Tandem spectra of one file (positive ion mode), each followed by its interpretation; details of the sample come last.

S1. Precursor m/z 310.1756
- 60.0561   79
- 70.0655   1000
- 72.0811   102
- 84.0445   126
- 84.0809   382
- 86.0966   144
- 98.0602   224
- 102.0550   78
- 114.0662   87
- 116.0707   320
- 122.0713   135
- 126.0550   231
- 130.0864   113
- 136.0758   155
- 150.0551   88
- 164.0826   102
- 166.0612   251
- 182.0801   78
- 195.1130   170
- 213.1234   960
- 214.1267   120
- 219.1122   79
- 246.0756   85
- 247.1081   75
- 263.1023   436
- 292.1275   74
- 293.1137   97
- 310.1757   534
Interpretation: [M+H]+ of C15H23N3O4; a weak lead is Pro-Pro-Pro, O=C(O)C1CCCN1C(=O)C1CCCN1C(=O)C1CCCN1 or something close to it. Likely class: Polypeptides. Estimated probability 0.68. RT 29 s.
Peaks: 310.1757: precursor; 247.1081: C13H15N2O3+; 219.1122: C12H15N2O2+; 213.1234: C10H17N2O3+; 195.1130: C10H15N2O2+; 182.0801: C9H12NO3+; 166.0612: C7H8N3O2+; 164.0826: C8H10N3O+; 150.0551: C8H8NO2+; 136.0758: C8H10NO+; 130.0864: C6H12NO2+; 126.0550: C6H8NO2+; 122.0713: C6H8N3+; 116.0707: C5H10NO2+; 114.0662: C4H8N3O+; 102.0550: C4H8NO2+; 98.0602: C5H8NO+; 86.0966: C5H12N+; 84.0809: C5H10N+; 84.0445: C4H6NO+; 72.0811: C4H10N+; 70.0655: C4H8N+
Candidates for C15H23N3O4 [M+H]+, with the chance of each: Pro-Pro-Pro, O=C(O)C1CCCN1C(=O)C1CCCN1C(=O)C1CCCN1 0.68; none of these 0.32

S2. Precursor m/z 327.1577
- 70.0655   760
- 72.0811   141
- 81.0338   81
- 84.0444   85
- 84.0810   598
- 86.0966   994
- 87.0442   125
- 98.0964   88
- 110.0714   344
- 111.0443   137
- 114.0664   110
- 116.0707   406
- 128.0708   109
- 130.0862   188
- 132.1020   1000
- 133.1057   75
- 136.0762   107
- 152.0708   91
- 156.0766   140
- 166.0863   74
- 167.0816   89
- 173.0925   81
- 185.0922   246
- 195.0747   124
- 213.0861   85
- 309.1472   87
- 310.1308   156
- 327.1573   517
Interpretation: Mass differences fit NH3 to 310.1308. By mass alone: 116.0707 C5H10NO2+, 98.0964 C6H12N+, 87.0442 C4H7O2+, 86.0966 C5H12N+, 84.0810 C5H10N+, 84.0444 C4H6NO+, 72.0811 C4H10N+, 70.0655 C4H8N+. Often a marker: 86.0966 (leucine or isoleucine immonium), 84.0810 (lysine or pipecolate immonium), 70.0655 (proline immonium); isomers are possible. Candidate ion formulas, none certain: C12H27N2O6S+ (91% of fragment height); C15H24ClN4O2+ (91% of fragment height). RT 27 s.

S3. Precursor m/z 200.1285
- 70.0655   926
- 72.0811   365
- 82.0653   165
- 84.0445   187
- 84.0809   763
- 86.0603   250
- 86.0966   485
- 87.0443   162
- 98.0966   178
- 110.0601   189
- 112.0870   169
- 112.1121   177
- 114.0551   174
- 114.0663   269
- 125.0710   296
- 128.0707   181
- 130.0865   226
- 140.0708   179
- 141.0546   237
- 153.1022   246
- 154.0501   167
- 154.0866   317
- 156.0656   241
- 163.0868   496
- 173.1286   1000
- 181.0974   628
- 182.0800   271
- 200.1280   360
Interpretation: Best ion formula, uncertain: C10H18NO3+. Estimated probability 0.74. RT 28 s.
Peaks: 200.1280: precursor; 156.0656: C7H10NO3+; 154.0866: C8H12NO2+; 141.0546: C7H9O3+; 140.0708: C7H10NO2+; 130.0865: C6H12NO2+; 128.0707: C6H10NO2+; 114.0551: C5H8NO2+; 112.1121: C7H14N+; 110.0601: C6H8NO+; 98.0966: C6H12N+; 87.0443: C4H7O2+; 86.0966: C5H12N+; 86.0603: C4H8NO+; 84.0809: C5H10N+; 84.0445: C4H6NO+; 82.0653: C5H8N+; 72.0811: C4H10N+; 70.0655: C4H8N+

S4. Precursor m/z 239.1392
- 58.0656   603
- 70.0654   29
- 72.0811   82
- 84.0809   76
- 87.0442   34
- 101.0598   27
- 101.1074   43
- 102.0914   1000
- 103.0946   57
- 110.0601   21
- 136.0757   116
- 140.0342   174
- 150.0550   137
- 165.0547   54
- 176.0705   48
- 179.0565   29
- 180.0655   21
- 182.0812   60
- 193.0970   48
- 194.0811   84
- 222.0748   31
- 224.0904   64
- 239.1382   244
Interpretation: Composition C12H19N2O3+; not identified further. This scan alone may not settle the call. Estimated probability 0.94. RT 28 s.
Peaks: 239.1382: precursor; 194.0811: C10H12NO3+; 193.0970: C10H13N2O2+; 182.0812: C9H12NO3+; 176.0705: C10H10NO2+; 165.0547: C9H9O3+; 150.0550: C8H8NO2+; 140.0342: C6H6NO3+; 136.0757: C8H10NO+; 102.0914: C5H12NO+; 101.1074: C5H13N2+; 84.0809: C5H10N+; 72.0811: C4H10N+; 58.0656: C3H8N+

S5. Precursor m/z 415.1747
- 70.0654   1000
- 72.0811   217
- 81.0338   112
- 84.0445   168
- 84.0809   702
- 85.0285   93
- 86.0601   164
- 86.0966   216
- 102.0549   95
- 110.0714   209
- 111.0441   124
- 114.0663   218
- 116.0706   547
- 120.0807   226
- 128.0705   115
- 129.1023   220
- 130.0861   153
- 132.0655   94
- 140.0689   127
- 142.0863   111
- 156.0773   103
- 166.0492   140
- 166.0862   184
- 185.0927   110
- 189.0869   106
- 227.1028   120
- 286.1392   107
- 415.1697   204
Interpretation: By mass alone: 132.0655 C5H10NO3+, 120.0807 C8H10N+, 116.0706 C5H10NO2+, 102.0549 C4H8NO2+, 86.0966 C5H12N+, 86.0601 C4H8NO+, 85.0285 C4H5O2+, 84.0809 C5H10N+, 84.0445 C4H6NO+, 72.0811 C4H10N+, 70.0654 C4H8N+. Often a marker: 120.0807 (phenylalanine immonium), 86.0966 (leucine or isoleucine immonium), 84.0809 (lysine or pipecolate immonium); isomers are possible. Candidate ion formulas, none certain: C24H23N4O3+ (96% of fragment height). RT 31 s.

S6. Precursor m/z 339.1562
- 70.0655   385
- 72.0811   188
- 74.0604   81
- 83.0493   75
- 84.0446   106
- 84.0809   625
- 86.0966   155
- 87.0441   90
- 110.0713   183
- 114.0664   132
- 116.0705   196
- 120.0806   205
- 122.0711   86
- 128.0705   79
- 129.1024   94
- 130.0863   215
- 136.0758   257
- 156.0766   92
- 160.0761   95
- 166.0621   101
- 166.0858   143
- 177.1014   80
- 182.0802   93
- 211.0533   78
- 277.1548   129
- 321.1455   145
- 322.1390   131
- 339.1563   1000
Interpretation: Mass differences fit H2O to 321.1455, C8H13NO5 to 136.0758. By mass alone: 120.0806 C8H10N+, 116.0705 C5H10NO2+, 87.0441 C4H7O2+, 86.0966 C5H12N+, 84.0809 C5H10N+, 84.0446 C4H6NO+, 74.0604 C3H8NO+, 72.0811 C4H10N+, 70.0655 C4H8N+. Often a marker: 120.0806 (phenylalanine immonium), 86.0966 (leucine or isoleucine immonium), 84.0809 (lysine or pipecolate immonium); isomers are possible. Candidate ion formulas, none certain: C16H23N2O6+ (87% of fragment height). RT 32 s.

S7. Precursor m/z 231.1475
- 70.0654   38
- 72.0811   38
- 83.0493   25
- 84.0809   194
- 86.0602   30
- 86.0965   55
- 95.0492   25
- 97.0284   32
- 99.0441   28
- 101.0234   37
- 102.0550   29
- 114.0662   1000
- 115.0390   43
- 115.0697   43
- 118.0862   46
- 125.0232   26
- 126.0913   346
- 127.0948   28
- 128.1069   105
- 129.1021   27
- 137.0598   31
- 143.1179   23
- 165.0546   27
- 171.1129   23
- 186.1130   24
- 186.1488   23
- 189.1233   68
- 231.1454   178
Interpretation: By mass alone: 86.0965 C5H12N+, 84.0809 C5H10N+. Often a marker: 84.0809 (lysine or pipecolate immonium); isomers are possible. RT 33 s.

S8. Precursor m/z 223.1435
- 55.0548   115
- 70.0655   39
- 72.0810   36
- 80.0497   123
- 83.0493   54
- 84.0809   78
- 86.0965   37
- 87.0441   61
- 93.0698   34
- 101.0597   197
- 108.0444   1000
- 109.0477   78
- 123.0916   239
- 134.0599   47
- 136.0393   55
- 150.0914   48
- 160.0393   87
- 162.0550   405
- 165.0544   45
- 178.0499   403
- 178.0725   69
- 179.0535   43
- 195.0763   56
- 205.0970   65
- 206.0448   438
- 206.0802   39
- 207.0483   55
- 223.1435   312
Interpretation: Best ion formula, uncertain: C12H19N2O2+. This scan alone may not settle the call. Estimated probability 0.76. RT 30 s.
Peaks: 223.1435: precursor; 150.0914: C9H12NO+; 136.0393: C7H6NO2+; 134.0599: C8H8NO+; 123.0916: C7H11N2+; 108.0444: C6H6NO+; 101.0597: C5H9O2+; 87.0441: C4H7O2+; 84.0809: C5H10N+; 83.0493: C5H7O+; 80.0497: C5H6N+; 55.0548: C4H7+

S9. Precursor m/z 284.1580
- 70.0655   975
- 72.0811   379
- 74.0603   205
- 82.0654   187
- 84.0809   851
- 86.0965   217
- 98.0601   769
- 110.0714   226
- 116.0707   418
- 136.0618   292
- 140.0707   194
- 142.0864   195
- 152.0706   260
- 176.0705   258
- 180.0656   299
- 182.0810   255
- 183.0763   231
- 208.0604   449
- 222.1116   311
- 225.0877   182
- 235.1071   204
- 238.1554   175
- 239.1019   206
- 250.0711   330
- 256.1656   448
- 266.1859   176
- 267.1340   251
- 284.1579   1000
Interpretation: Mass differences fit C2H7N to 239.1019. Candidate ion formulas, none certain: C13H22N3O4+ (85% of fragment height). The first would be C13H21N3O4 as [M+H]+. If C13H22N3O4+: peaks explained: 267.1340 C13H19N2O4+, 256.1656 C12H22N3O3+, 239.1019 C11H15N2O4+, 238.1554 C12H20N3O2+, 235.1071 C12H15N2O3+, 225.0877 C10H13N2O4+, 222.1116 C12H16NO3+, 183.0763 C8H11N2O3+, 182.0810 C9H12NO3+, 180.0656 C9H10NO3+, 176.0705 C10H10NO2+, 152.0706 C8H10NO2+, 142.0864 C7H12NO2+, 140.0707 C7H10NO2+, 116.0707 C5H10NO2+, 110.0714 C5H8N3+, 98.0601 C5H8NO+, 86.0965 C5H12N+, 84.0809 C5H10N+, 82.0654 C5H8N+, 74.0603 C3H8NO+, 72.0811 C4H10N+, 70.0655 C4H8N+. RT 32 s.

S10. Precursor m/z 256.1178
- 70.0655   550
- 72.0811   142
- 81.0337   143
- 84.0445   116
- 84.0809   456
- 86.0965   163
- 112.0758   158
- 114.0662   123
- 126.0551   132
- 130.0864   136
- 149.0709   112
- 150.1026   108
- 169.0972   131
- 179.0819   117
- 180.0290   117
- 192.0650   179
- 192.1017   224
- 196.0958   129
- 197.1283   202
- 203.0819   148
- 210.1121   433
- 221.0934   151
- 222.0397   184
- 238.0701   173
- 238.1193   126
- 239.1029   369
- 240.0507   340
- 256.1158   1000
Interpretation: Best ion formula, uncertain: C12H18NO5+. This scan alone may not settle the call. Estimated probability 0.80. RT 33 s.
Peaks: 256.1158: precursor; 210.1121: C11H16NO3+; 196.0958: C10H14NO3+; 192.1017: C11H14NO2+; 192.0650: C10H10NO3+; 130.0864: C6H12NO2+; 126.0551: C6H8NO2+; 112.0758: C6H10NO+; 86.0965: C5H12N+; 84.0809: C5H10N+; 84.0445: C4H6NO+; 81.0337: C5H5O+; 72.0811: C4H10N+; 70.0655: C4H8N+

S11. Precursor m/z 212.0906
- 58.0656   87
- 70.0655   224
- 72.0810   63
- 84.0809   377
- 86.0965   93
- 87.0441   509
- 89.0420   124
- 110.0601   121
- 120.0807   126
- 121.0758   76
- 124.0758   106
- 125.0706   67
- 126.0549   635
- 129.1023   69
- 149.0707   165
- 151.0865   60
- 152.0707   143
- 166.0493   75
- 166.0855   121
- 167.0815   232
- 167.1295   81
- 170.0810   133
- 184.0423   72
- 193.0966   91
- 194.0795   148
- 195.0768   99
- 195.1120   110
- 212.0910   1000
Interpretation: Likely formula C10H13NO4 ([M+H]+, ion C10H14NO4+). Estimated probability 0.77. RT 32 s.
Peaks: 212.0910: precursor; 170.0810: C8H12NO3+; 166.0855: C9H12NO2+; 166.0493: C8H8NO3+; 152.0707: C8H10NO2+; 126.0549: C6H8NO2+; 124.0758: C7H10NO+; 120.0807: C8H10N+; 110.0601: C6H8NO+; 87.0441: C4H7O2+; 84.0809: C5H10N+; 72.0810: C4H10N+; 70.0655: C4H8N+; 58.0656: C3H8N+

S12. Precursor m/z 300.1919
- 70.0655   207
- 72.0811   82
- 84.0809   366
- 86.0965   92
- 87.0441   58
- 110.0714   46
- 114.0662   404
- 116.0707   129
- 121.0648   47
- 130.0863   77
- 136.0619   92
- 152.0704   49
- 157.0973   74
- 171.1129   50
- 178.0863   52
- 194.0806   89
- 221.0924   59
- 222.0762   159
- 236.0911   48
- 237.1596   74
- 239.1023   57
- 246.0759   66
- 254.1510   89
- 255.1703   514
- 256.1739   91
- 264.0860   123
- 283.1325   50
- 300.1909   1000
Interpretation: Best ion formula, uncertain: C14H26N3O4+. This scan alone may not settle the call. Estimated probability 0.71. RT 29 s.
Peaks: 300.1909: precursor; 255.1703: C13H23N2O3+; 254.1510: C12H20N3O3+; 237.1596: C13H21N2O2+; 171.1129: C8H15N2O2+; 157.0973: C7H13N2O2+; 152.0704: C8H10NO2+; 136.0619: C7H8N2O+•; 130.0863: C6H12NO2+; 121.0648: C8H9O+; 114.0662: C4H8N3O+; 110.0714: C5H8N3+; 87.0441: C4H7O2+; 86.0965: C5H12N+; 84.0809: C5H10N+; 72.0811: C4H10N+; 70.0655: C4H8N+

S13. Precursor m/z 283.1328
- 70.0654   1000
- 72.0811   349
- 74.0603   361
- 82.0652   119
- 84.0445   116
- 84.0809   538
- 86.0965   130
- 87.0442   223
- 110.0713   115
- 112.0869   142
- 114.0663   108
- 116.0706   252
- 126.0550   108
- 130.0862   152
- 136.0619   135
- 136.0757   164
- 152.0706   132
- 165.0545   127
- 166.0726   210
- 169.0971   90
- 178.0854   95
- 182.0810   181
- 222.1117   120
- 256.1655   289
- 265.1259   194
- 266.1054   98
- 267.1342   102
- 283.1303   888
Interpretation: By mass alone: 116.0706 C5H10NO2+, 87.0442 C4H7O2+, 86.0965 C5H12N+, 84.0809 C5H10N+, 84.0445 C4H6NO+, 82.0652 C5H8N+, 74.0603 C3H8NO+, 72.0811 C4H10N+, 70.0654 C4H8N+. Often a marker: 84.0809 (lysine or pipecolate immonium), 70.0654 (proline immonium); isomers are possible. RT 30 s.

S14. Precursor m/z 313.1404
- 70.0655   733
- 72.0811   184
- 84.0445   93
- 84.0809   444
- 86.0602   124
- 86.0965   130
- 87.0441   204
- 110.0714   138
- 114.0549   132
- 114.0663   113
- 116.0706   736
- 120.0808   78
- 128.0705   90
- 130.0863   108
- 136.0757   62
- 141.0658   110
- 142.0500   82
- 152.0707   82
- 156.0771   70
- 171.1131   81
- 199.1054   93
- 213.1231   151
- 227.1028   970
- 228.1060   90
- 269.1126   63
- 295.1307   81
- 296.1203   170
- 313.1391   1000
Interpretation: By mass alone: 142.0500 C6H8NO3+, 120.0808 C8H10N+, 116.0706 C5H10NO2+, 114.0549 C5H8NO2+, 87.0441 C4H7O2+, 86.0965 C5H12N+, 86.0602 C4H8NO+, 84.0809 C5H10N+, 84.0445 C4H6NO+, 72.0811 C4H10N+, 70.0655 C4H8N+. Often a marker: 84.0809 (lysine or pipecolate immonium), 70.0655 (proline immonium); isomers are possible. Candidate ion formulas, none certain: C14H21N2O6+ (89% of fragment height). RT 30 s.

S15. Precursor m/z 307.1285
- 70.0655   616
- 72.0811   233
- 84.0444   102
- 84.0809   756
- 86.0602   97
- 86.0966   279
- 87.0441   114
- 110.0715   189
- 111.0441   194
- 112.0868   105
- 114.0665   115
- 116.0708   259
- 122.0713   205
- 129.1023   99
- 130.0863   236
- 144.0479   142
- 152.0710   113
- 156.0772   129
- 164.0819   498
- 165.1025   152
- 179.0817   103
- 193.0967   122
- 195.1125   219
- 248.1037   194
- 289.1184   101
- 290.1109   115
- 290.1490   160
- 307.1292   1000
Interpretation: Best ion formula, uncertain: C15H19N2O5+. Another ion of the same compound would help confirm this. Estimated probability 0.74. RT 32 s.
Peaks: 307.1292: precursor; 289.1184: C15H17N2O4+; 248.1037: C14H16O4+•; 195.1125: C10H15N2O2+; 193.0967: C10H13N2O2+; 179.0817: C9H11N2O2+; 165.1025: C9H13N2O+; 164.0819: C10H12O2+•; 152.0710: C8H10NO2+; 130.0863: C6H12NO2+; 129.1023: C6H13N2O+; 116.0708: C5H10NO2+; 111.0441: C6H7O2+; 87.0441: C4H7O2+; 86.0966: C5H12N+; 86.0602: C4H8NO+; 84.0809: C5H10N+; 84.0444: C4H6NO+; 72.0811: C4H10N+; 70.0655: C4H8N+

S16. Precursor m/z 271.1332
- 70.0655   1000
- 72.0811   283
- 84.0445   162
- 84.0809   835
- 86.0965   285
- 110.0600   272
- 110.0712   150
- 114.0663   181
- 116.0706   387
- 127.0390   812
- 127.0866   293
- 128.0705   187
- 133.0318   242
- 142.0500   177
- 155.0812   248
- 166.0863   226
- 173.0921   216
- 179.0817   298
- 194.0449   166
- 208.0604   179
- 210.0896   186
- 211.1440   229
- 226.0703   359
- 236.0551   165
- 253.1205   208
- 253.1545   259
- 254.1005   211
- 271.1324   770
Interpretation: By mass alone: 86.0965 C5H12N+, 84.0809 C5H10N+, 84.0445 C4H6NO+, 72.0811 C4H10N+, 70.0655 C4H8N+. Often a marker: 86.0965 (leucine or isoleucine immonium), 84.0809 (lysine or pipecolate immonium), 84.0445 (glutamate or glutamine fragment); isomers are possible. RT 29 s.

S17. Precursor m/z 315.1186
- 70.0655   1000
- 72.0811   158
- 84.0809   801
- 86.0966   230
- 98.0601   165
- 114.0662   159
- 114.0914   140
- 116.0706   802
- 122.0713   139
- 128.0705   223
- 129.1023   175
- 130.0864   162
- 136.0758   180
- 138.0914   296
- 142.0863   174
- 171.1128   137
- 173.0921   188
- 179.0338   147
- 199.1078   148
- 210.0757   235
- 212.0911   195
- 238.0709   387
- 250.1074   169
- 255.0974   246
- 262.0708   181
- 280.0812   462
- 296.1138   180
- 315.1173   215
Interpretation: Mass differences fit H2O + NH3 to 280.0812, C2H4O2 to 255.0974. Candidate ion formulas, none certain: C13H19N2O7+ (96% of fragment height). The first would be C13H18N2O7 as [M+H]+. If C13H19N2O7+: assigned ions: 280.0812 C13H14NO6+, 262.0708 C13H12NO5+, 255.0974 C11H15N2O5+, 238.0709 C11H12NO5+, 212.0911 C10H14NO4+, 210.0757 C10H12NO4+, 199.1078 C9H15N2O3+, 179.0338 C9H7O4+, 173.0921 C7H13N2O3+, 171.1128 C8H15N2O2+, 142.0863 C7H12NO2+, 138.0914 C8H12NO+, 136.0758 C8H10NO+, 130.0864 C6H12NO2+, 129.1023 C6H13N2O+, 128.0705 C6H10NO2+, 116.0706 C5H10NO2+, 114.0914 C6H12NO+, 98.0601 C5H8NO+, 86.0966 C5H12N+, 84.0809 C5H10N+, 72.0811 C4H10N+, 70.0655 C4H8N+. RT 27 s.

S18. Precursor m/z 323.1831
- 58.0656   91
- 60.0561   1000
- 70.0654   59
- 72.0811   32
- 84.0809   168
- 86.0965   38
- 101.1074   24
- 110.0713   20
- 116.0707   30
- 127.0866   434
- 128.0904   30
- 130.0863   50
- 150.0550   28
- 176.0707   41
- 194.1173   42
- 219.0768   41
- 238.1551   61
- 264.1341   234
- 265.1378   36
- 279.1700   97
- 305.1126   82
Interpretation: By mass alone: 84.0809 C5H10N+, 70.0654 C4H8N+, 58.0656 C3H8N+. Often a marker: 84.0809 (lysine or pipecolate immonium); isomers are possible. RT 28 s.

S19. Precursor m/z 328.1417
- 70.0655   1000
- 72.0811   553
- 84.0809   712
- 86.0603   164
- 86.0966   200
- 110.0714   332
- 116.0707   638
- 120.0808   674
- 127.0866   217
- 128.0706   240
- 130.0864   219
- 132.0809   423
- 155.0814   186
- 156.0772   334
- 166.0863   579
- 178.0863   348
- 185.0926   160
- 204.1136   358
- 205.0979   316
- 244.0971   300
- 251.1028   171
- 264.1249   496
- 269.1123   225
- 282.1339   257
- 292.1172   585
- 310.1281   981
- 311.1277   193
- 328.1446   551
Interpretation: Mass differences fit CH2O2 + H2O to 264.1249. By mass alone: 132.0809 C9H10N+, 120.0808 C8H10N+, 116.0707 C5H10NO2+, 86.0966 C5H12N+, 86.0603 C4H8NO+, 84.0809 C5H10N+, 72.0811 C4H10N+, 70.0655 C4H8N+. Often a marker: 120.0808 (phenylalanine immonium), 86.0966 (leucine or isoleucine immonium), 84.0809 (lysine or pipecolate immonium); isomers are possible. RT 32 s.

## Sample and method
Organism: Mus musculus
Mass spectrometer: Q Exactive
Study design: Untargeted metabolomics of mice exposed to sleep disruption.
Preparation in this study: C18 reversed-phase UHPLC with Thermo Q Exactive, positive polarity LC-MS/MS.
Treatment: sleep disruption (group not specified)
Strain: C57BL/6N
Method: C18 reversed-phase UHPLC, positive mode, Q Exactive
Study: ONR MouseStudy
Accession: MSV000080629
